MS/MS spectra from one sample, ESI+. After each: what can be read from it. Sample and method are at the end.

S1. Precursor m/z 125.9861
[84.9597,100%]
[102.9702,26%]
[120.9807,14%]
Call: Probably not a sample metabolite as such: calcium adduct ion, CaC3H4NO2+. (p = 0.65). RT = 1.4 min

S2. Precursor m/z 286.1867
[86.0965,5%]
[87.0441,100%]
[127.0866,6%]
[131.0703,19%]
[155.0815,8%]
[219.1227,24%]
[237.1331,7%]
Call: Tentative composition C11H28NO7+. (p = 0.71). RT = 1.3 min.
Structure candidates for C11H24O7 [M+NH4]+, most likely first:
COC(O)COCCOCCOCCOCCO (0.15)
other (0.85)
Peak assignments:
87.0441 C4H7O2+
131.0703 C6H11O3+
219.1227 C10H19O5+
237.1331 C10H21O6+

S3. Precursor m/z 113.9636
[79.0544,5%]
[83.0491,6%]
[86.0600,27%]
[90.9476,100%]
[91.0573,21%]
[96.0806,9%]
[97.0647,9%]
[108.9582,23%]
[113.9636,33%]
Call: No confident formula. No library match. RT = 1.3 min

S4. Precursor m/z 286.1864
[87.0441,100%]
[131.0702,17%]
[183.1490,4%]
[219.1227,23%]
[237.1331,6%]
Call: Ion C11H28NO7+, likely [M+NH4]+ of C11H24O7; structure open. (p = 0.71). RT = 1.2 min.
Structure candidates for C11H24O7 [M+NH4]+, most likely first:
COC(O)COCCOCCOCCOCCO (0.15)
other (0.85)
Peak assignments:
87.0441 C4H7O2+
131.0702 C6H11O3+
219.1227 C10H19O5+
237.1331 C10H21O6+

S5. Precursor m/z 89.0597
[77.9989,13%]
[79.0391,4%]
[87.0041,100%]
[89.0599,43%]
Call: The ion is C4H9O2+. A better scan would help confirm this. RT = 1.4 min

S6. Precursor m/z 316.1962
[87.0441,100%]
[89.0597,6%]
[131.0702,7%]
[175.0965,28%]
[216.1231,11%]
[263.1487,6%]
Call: Low-mass fragments fit 89.0597 C4H9O2+, 87.0441 C4H7O2+. No confident formula. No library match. RT = 1.4 min

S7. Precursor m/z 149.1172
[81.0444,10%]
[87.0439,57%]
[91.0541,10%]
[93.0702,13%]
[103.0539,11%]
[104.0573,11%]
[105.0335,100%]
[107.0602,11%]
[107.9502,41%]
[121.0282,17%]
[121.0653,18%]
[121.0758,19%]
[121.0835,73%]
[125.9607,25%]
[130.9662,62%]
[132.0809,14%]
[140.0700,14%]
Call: The ion is C7H17O3+. A better scan would help confirm this. RT = 1.6 min

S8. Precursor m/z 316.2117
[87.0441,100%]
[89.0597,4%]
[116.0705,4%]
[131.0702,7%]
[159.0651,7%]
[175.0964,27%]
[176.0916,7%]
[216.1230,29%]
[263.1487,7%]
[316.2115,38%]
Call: [M+H]+ of C16H29NO5; best candidate, uncertain: COC(=O)CCC(=O)OCCN1C(C)(C)CC(O)CC1(C)C. A better scan would help confirm this. (p = 0.54). RT = 1.4 min.
Structure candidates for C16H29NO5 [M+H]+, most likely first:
COC(=O)CCC(=O)OCCN1C(C)(C)CC(O)CC1(C)C (0.54)
C=C(CC(=O)OC)OOCCN1C(C)(C)CC(O)CC1(C)C (0.06)
COC(=O)CCC(=O)OCCN1C(C)(C)CCC(O)C1(C)C (0.03)
other (0.37)
Peak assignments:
87.0441 C4H7O2+
89.0597 C4H9O2+
116.0705 C5H10NO2+
131.0702 C6H11O3+
159.0651 C7H11O4+
175.0964 C8H15O4+
176.0916 C7H14NO4+
216.1230 C10H18NO4+
316.2115 C16H30NO5+ (precursor)

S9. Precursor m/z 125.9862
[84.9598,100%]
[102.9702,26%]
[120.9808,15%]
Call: Probably not a sample metabolite as such: calcium adduct ion, CaC3H4NO2+. (p = 0.65). RT = 1.5 min

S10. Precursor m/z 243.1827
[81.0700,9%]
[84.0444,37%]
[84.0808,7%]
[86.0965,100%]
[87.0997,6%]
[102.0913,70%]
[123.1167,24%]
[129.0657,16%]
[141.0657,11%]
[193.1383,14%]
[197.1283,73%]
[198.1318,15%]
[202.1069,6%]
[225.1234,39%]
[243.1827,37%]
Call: Low-mass fragments fit 141.0657 C6H9N2O2+, 129.0657 C5H9N2O2+, 123.1167 C9H15+, 102.0913 C5H12NO+, 86.0965 C5H12N+, 84.0808 C5H10N+, 84.0444 C4H6NO+, 81.0700 C6H9+. Often a marker: 86.0965 (leucine or isoleucine immonium), 84.0444 (glutamate or glutamine fragment); isomers are possible. No confident formula. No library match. RT = 1.6 min

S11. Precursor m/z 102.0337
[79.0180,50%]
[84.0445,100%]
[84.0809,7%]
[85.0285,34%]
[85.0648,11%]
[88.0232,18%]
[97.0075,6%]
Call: No confident formula. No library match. RT = 1.1 min

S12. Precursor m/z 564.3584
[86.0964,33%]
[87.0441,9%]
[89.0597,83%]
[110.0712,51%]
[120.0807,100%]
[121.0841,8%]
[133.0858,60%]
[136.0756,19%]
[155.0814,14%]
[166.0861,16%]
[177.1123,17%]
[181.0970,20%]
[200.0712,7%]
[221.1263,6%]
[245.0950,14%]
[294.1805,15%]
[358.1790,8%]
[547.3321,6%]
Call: The ion is C24H54NO13+. Likely class: Organooxygen compounds. A better scan would help confirm this. (p = 0.97). RT = 2.3 min.
Peak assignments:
87.0441 C4H7O2+
89.0597 C4H9O2+
133.0858 C6H13O3+
166.0861 C9H12NO2+
177.1123 C8H17O4+
200.0712 C12H10NO2+
245.0950 C18H13O+
547.3321 C24H51O13+

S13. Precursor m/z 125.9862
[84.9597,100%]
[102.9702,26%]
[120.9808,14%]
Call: Probably not a sample metabolite as such: calcium adduct ion, CaC3H4NO2+. (p = 0.65). RT = 1.3 min

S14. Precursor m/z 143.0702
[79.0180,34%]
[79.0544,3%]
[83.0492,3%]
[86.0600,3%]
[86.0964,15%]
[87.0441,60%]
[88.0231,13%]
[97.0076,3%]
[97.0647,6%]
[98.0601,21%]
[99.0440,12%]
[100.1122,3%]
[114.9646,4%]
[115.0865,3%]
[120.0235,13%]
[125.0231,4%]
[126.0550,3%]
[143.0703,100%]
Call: Low-mass fragments fit 99.0440 C5H7O2+, 98.0601 C5H8NO+, 97.0647 C6H9O+, 87.0441 C4H7O2+, 83.0492 C5H7O+, 79.0544 C6H7+. No confident formula. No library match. RT = 1.2 min

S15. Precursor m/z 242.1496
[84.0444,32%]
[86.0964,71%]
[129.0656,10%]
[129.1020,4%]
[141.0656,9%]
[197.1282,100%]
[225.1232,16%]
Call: [M+H]+ of C11H19N3O3; a weak lead is CC(C)CC1NC(=O)C(CCC(N)=O)NC1=O or something close to it. Likely class: Carboxylic acids and derivatives. (p = 0.63). RT = 1.3 min.
Structure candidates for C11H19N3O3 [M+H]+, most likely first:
CC(C)CC1NC(=O)C(CCC(N)=O)NC1=O (0.63)
3-(5-butan-2-yl-3,6-dioxopiperazin-2-yl)propanamide, CCC(C)C1NC(=O)C(CCC(N)=O)NC1=O (in silico) (0.03)
other (0.34)
Peak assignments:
84.0444 C4H6NO+
86.0964 C5H12N+
129.0656 C5H9N2O2+
129.1020 C6H13N2O+
141.0656 C6H9N2O2+
197.1282 C10H17N2O2+
225.1232 C11H17N2O3+

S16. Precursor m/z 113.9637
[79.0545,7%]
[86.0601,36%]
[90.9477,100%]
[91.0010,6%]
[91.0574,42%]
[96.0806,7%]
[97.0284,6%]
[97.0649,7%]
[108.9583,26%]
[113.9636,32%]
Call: No confident formula. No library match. RT = 1.6 min

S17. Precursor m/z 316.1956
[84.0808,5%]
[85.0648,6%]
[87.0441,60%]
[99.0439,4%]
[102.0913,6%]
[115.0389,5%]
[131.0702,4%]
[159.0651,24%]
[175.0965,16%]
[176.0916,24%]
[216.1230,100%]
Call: Low-mass fragments fit 115.0389 C5H7O3+, 102.0913 C5H12NO+, 87.0441 C4H7O2+, 85.0648 C5H9O+, 84.0808 C5H10N+. No confident formula. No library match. RT = 1.2 min

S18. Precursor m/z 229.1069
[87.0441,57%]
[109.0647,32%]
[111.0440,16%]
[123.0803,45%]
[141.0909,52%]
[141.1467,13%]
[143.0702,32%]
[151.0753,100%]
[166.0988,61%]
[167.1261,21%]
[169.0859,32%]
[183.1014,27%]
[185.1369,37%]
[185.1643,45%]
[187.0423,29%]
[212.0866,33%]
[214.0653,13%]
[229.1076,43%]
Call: Ion C11H17O5+, likely [M+H]+ of C11H16O5; structure open. (p = 0.78). RT = 2.3 min.
Peak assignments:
87.0441 C4H7O2+
109.0647 C7H9O+
111.0440 C6H7O2+
123.0803 C8H11O+
141.0909 C8H13O2+
143.0702 C7H11O3+
151.0753 C9H11O2+
166.0988 C10H14O2+•
169.0859 C9H13O3+
183.1014 C10H15O3+
229.1076 C11H17O5+ (precursor)

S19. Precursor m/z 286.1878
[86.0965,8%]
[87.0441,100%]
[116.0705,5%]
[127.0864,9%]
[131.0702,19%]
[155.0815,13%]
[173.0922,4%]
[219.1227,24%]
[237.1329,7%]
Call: Low-mass fragments fit 155.0815 C7H11N2O2+, 127.0864 C6H11N2O+, 86.0965 C5H12N+. Ranked ion formulas (unconfirmed): C12H24N5O3+ (84% of fragment height). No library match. RT = 1.3 min

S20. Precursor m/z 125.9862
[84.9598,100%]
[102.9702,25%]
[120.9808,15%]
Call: Probably not a sample metabolite as such: calcium adduct ion, CaC3H4NO2+. (p = 0.65). RT = 1.2 min

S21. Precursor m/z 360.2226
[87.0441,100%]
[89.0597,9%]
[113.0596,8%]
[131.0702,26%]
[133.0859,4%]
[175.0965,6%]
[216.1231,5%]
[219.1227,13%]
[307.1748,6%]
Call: Low-mass fragments fit 131.0702 C6H11O3+, 113.0596 C6H9O2+, 89.0597 C4H9O2+, 87.0441 C4H7O2+. No confident formula. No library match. RT = 1.6 min

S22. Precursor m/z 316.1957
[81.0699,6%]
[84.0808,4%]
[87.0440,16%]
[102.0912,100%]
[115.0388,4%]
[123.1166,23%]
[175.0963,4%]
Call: Low-mass fragments fit 123.1166 C9H15+, 102.0912 C5H12NO+, 87.0440 C4H7O2+, 81.0699 C6H9+. No confident formula. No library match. RT = 1.6 min

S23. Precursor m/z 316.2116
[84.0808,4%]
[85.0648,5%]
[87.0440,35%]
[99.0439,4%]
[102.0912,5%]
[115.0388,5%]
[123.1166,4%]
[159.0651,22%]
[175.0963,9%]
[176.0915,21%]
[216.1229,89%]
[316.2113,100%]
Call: [M+H]+ of C16H29NO5; best candidate, uncertain: COC(=O)CCC(=O)OCCN1C(C)(C)CC(O)CC1(C)C. (p = 0.64). RT = 1.3 min.
Structure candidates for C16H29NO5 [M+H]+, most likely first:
COC(=O)CCC(=O)OCCN1C(C)(C)CC(O)CC1(C)C (0.64)
C=C(CC(=O)OC)OOCCN1C(C)(C)CC(O)CC1(C)C (0.06)
COC(=O)CCC(=O)OCCN1C(C)(C)CCC(O)C1(C)C (0.03)
other (0.27)
Peak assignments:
84.0808 C5H10N+
85.0648 C5H9O+
87.0440 C4H7O2+
99.0439 C5H7O2+
102.0912 C5H12NO+
115.0388 C5H7O3+
123.1166 C9H15+
159.0651 C7H11O4+
175.0963 C8H15O4+
176.0915 C7H14NO4+
216.1229 C10H18NO4+
316.2113 C16H30NO5+ (precursor)

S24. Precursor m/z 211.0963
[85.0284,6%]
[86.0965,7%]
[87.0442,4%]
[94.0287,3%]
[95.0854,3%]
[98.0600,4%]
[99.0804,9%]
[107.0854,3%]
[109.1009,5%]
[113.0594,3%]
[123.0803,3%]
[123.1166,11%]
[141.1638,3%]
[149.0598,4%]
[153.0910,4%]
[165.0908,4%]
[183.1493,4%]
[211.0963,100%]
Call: Neutral losses: CH2O2 to 165.0908. Low-mass fragments fit 123.1166 C9H15+, 123.0803 C8H11O+, 113.0594 C6H9O2+, 109.1009 C8H13+, 107.0854 C8H11+, 99.0804 C6H11O+, 95.0854 C7H11+, 87.0442 C4H7O2+, 85.0284 C4H5O2+. No confident formula. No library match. RT = 2.4 min

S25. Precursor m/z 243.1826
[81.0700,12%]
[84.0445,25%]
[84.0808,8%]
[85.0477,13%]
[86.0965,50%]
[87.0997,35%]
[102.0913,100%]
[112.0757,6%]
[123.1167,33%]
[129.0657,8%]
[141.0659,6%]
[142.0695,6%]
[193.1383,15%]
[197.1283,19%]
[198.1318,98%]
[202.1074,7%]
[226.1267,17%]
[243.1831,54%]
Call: Low-mass fragments fit 141.0659 C6H9N2O2+, 129.0657 C5H9N2O2+, 123.1167 C9H15+, 112.0757 C6H10NO+, 102.0913 C5H12NO+, 86.0965 C5H12N+, 84.0808 C5H10N+, 84.0445 C4H6NO+, 81.0700 C6H9+. Often a marker: 86.0965 (leucine or isoleucine immonium), 84.0445 (glutamate or glutamine fragment); isomers are possible. No confident formula. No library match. RT = 1.3 min

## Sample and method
Sample origin: Homo sapiens
Mass spectrometer: Q Exactive
Clinical group: no disease reported
Extract: methanol-water (1:1)
Method: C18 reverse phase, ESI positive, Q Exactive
Material: tooth powder
Project: phase2 1000 teeth
Keywords: Teeth, Stains
Accession: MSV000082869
